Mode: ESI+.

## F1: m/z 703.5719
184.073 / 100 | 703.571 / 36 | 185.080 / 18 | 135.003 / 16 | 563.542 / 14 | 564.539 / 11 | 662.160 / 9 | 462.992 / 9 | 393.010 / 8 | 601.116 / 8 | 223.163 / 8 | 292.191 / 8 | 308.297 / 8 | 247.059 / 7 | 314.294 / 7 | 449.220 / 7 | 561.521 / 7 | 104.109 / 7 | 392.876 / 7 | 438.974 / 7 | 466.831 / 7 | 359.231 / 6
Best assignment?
A weak lead: SM 34:1;O2, C39H79N2O6P, [M+H]+. Retention time: 11.0 min.
Fragment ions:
104.109 C5H14NO+
184.073 C5H15NO4P+
292.191 C17H26NO3+
308.297 C20H38NO+
703.571 C39H80N2O6P+ precursor

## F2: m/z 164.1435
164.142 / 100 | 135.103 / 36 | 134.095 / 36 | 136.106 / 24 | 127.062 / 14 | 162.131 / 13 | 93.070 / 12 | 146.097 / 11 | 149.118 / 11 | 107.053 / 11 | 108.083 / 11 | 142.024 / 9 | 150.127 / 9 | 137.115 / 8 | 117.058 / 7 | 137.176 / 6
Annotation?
C11H18N+; most likely C11H17N as [M+H]+. No structure assigned. Retention time: 11.0 min.

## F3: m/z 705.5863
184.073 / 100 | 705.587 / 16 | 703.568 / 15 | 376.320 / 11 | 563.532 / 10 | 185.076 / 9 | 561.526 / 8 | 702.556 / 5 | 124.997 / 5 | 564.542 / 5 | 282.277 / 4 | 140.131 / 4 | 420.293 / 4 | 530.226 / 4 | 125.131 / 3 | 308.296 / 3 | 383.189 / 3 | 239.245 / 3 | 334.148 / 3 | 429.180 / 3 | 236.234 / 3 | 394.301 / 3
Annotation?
A weak lead: SM 34:0;O2, C39H81N2O6P, [M+H]+. This scan alone may not settle the call. Retention time: 11.8 min.
Fragment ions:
124.997 C4HN2O3+
282.277 C18H36NO+
376.320 C24H42NO2+
705.587 C39H82N2O6P+ precursor

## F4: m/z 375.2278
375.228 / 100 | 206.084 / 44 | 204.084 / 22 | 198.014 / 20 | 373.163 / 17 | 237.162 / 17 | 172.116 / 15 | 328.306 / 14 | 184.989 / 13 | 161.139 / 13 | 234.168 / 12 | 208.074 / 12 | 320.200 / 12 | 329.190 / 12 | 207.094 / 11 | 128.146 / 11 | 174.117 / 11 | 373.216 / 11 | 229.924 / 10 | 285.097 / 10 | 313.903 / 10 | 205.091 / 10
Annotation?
Small ions: 161.139 C6H17N4O+. No confident formula. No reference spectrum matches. Retention time: 12.0 min.

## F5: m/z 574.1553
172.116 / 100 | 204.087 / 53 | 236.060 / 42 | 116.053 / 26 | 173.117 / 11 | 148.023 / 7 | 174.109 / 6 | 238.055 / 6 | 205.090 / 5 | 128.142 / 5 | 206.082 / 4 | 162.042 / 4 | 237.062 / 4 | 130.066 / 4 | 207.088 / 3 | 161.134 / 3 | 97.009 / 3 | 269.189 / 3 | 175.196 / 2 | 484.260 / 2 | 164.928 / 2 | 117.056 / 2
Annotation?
Formula candidates: C31H28NO8S+ (88% of fragment height); C19H32N3O15S+ (91% of fragment height). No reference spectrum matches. Retention time: 12.1 min.

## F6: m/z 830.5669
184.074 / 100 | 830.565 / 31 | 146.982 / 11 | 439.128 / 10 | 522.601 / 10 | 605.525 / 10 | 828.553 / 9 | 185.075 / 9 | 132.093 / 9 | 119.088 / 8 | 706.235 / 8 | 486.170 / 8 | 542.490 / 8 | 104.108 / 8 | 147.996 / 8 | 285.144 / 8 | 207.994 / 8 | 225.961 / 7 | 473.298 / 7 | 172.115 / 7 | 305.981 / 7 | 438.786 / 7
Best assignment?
Probably PC 40:7;O, C48H82NO9P, as [M+H-H2O]+. Retention time: 12.5 min.
Fragment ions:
104.108 C5H14NO+
146.982 C4H4O4P+
285.144 C11H26O6P+
473.298 C25H46O6P+
542.490 C36H64NO2+
830.565 C48H81NO8P+ precursor

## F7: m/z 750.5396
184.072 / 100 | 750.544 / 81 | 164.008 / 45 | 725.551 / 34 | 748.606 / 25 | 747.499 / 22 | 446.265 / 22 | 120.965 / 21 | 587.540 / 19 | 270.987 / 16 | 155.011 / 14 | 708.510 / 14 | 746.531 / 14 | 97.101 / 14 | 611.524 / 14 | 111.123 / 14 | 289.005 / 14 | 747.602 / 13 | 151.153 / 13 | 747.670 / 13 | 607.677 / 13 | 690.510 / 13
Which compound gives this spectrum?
Best ion formula, uncertain: C41H78NNaO7P+. This ion alone may not settle the call. Retention time: 12.9 min.

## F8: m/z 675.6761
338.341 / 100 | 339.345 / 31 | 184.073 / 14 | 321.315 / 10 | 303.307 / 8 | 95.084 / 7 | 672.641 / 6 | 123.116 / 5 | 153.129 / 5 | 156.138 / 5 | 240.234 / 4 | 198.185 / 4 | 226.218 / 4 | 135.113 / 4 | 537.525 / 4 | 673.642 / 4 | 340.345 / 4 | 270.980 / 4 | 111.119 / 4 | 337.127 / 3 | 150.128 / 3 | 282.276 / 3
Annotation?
Probably FA 22:1 amide, C22H43NO, as [2M+H]+. This ion alone may not settle the call. Retention time: 13.3 min.
Fragment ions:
95.084 C7H11+
123.116 C9H15+
156.138 C9H18NO+
198.185 C12H24NO+
226.218 C14H28NO+
240.234 C15H30NO+
303.307 C22H39+
321.315 C22H41O+
338.341 C22H44NO+

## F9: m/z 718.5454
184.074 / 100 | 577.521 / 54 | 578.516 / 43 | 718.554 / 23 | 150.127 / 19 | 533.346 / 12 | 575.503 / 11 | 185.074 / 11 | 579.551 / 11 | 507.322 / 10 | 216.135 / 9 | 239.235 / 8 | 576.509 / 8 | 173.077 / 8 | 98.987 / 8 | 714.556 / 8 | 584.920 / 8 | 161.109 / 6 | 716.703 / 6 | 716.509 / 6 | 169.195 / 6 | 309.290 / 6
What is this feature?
Best ion formula, uncertain: C39H77NO8P+. Retention time: 13.4 min.
Fragment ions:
150.127 C10H16N+
169.195 C12H25+
239.235 C16H31O+
575.503 C37H67O4+
576.509 C33H71NO4P+
577.521 C37H69O4+
578.516 C36H68NO4+

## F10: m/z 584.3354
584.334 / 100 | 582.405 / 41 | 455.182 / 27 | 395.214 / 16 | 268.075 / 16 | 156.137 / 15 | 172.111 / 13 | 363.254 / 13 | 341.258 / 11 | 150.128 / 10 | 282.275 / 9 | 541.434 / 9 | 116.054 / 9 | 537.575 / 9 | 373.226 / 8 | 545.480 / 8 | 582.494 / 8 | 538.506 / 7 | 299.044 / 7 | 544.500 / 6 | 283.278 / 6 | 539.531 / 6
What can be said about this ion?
Small ions: 150.128 C10H16N+. No confident formula. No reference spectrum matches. Retention time: 13.4 min.

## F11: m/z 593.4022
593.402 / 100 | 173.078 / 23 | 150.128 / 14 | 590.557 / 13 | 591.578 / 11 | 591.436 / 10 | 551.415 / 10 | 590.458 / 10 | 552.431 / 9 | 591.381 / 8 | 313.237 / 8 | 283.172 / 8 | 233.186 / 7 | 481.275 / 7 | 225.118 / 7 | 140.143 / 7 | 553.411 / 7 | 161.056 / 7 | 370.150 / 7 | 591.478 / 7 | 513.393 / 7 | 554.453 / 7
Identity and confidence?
Small ions: 150.128 C10H16N+, 140.143 C9H18N+. No confident formula. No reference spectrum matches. Retention time: 13.5 min.

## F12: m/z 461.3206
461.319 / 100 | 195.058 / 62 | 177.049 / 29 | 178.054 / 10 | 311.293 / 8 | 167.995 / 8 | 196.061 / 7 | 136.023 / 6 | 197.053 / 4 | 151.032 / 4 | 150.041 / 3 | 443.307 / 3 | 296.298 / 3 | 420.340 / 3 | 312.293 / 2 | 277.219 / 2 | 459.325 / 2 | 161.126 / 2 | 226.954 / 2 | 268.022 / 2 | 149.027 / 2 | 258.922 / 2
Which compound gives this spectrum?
C27H45N2O2S+; most likely C27H44N2O2S as [M+H]+. No structure assigned. Retention time: 13.9 min.
Chance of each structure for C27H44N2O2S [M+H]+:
CCCCCCCCCCCCCCCCCC(=O)OCCNc1nc2ccccc2s1 (in silico), p=0.14
none of these, p=0.86
Fragment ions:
136.023 C7H6NS+
151.032 C7H7N2S+
177.049 C9H9N2S+
195.058 C9H11N2OS+
311.293 C20H39O2+
443.307 C27H43N2OS+ loss of H2O
461.319 C27H45N2O2S+ precursor

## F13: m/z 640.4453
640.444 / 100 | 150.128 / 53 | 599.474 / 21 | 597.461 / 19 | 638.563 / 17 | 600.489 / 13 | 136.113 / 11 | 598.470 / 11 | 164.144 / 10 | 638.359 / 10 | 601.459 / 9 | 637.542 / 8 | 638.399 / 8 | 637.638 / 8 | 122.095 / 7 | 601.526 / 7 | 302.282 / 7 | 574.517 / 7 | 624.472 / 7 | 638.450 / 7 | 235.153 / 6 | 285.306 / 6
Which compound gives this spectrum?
Small ions: 164.144 C11H18N+, 150.128 C10H16N+, 136.113 C9H14N+. No confident formula. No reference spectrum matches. Retention time: 13.9 min.

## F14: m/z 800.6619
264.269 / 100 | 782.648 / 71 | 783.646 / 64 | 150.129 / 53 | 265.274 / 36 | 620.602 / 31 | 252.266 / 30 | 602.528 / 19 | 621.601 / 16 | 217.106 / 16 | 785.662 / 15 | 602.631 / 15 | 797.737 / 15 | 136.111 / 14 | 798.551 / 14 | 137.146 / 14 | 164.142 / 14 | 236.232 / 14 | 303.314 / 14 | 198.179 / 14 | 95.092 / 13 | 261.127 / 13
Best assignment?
C46H90NO9+; most likely C46H89NO9 as [M+H]+. No structure assigned. Retention time: 14.1 min.
Fragment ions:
136.111 C9H14N+
150.129 C10H16N+
164.142 C11H18N+
217.106 C10H17O5+
252.266 C17H34N+
261.127 C19H17O+
264.269 C18H34N+
602.528 C35H72NO6+
620.602 C40H78NO3+
621.601 C44H77O+
782.648 C46H88NO8+ loss of H2O

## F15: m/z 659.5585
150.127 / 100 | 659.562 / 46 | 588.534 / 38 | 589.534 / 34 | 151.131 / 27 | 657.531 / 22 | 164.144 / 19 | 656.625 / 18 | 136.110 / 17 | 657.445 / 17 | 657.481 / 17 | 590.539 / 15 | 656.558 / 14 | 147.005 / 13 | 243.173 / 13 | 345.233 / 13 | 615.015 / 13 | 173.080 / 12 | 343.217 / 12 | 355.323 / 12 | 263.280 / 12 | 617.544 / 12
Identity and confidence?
Losses from the precursor: C2H2O to 617.544. Small ions: 164.144 C11H18N+. No confident formula. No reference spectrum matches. Retention time: 14.1 min.

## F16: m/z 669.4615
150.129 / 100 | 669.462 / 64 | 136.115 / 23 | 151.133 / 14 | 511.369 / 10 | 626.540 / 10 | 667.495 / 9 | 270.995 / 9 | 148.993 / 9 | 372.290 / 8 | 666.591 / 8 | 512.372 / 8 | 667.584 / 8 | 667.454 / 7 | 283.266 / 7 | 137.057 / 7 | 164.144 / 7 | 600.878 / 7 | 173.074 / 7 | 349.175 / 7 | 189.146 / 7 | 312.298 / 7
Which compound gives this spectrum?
Small ions: 164.144 C11H18N+, 150.129 C10H16N+. No confident formula. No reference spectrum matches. Retention time: 14.1 min.

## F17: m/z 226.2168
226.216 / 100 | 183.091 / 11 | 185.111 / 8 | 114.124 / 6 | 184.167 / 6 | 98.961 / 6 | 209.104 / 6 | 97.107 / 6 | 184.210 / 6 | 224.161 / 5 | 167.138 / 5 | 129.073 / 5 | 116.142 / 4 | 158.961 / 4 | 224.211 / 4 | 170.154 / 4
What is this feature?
Best ion formula, uncertain: C14H28NO+. This scan alone may not settle the call. Retention time: 14.2 min.

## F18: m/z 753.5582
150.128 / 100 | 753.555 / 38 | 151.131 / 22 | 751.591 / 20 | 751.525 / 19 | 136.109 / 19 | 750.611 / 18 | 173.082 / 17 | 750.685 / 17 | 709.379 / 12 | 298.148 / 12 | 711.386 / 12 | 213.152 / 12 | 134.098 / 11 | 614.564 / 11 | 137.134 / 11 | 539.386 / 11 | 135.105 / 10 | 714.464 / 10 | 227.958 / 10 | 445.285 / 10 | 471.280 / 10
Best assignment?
Small ions: 150.128 C10H16N+, 137.134 C10H17+. No confident formula. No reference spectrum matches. Retention time: 14.3 min.

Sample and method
Organism or sample type: Lactobacillus fermentum
MS platform: maXis
Material: biofilm extract
Title: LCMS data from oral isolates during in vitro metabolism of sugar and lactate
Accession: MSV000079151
